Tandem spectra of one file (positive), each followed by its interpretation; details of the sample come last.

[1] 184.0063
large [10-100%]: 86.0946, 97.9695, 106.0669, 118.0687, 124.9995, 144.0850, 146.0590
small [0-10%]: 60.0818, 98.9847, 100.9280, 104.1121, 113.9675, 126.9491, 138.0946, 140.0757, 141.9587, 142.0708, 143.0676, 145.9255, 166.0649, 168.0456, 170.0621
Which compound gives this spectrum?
Ion formula probably C7H6NO3S+. RT 61 s.

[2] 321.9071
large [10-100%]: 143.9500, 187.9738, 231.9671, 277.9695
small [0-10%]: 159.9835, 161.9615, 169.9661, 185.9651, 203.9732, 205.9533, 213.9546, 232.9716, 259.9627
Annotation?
Likely inorganic or metal-containing ion. Estimated probability 0.80. RT 97 s.

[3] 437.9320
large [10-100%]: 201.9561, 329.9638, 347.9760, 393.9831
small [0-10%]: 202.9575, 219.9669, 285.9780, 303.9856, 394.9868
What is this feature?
Likely inorganic or metal-containing ion. Estimated probability 0.80. RT 150 s.

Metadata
Organism or sample type: Syzygium samarangense
MS platform: Xevo G2-S QTof
Extract: hot water (100 °C, 30 min)
Material: fruit peel water extract
Latitude and longitude as deposited: 32.88 N, 117.23 W
Dataset: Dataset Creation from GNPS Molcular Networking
